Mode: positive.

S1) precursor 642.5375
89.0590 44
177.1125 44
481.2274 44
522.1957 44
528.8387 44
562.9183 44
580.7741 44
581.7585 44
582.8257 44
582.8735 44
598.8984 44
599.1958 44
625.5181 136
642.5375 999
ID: Likely inorganic or metal-containing ion. It comes off at 5.4 min.

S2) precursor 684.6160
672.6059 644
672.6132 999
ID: Likely inorganic or metal-containing ion. It comes off at 15.0 min.

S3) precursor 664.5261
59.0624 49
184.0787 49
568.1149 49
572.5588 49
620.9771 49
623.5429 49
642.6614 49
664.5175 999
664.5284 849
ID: Tentative composition C36H75NO7P+. It comes off at 8.2 min.

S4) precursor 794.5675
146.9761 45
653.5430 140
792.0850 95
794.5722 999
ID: Tentative composition C45H81NO8P+. It comes off at 12.3 min.

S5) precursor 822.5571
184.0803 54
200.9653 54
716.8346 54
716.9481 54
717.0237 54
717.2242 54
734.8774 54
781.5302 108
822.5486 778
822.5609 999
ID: Tentative composition C46H81NO9P+. This scan alone may not settle the call. It comes off at 7.3 min.

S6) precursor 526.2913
385.2618 126
385.2729 176 C25H37O3+ loss of C2H8NO4P
385.2840 126 C22H42O3P+ loss of C5H3NO4
509.4053 77
526.2911 999 C27H45NO7P+ (precursor)
526.2975 594 C27H45NO7P+ (precursor)
ID: Probably LPE 22:6, C27H44NO7P, as [M+H]+. It comes off at 2.1 min.

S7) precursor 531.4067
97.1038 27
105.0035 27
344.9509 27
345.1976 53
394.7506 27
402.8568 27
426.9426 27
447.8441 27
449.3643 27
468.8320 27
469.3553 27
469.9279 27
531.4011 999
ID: Tentative composition C30H59O5S+. This scan alone may not settle the call. It comes off at 7.3 min.

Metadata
Organism or sample type: Homo sapiens
Preparation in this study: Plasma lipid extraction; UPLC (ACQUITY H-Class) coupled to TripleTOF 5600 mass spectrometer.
Material: plasma
Title: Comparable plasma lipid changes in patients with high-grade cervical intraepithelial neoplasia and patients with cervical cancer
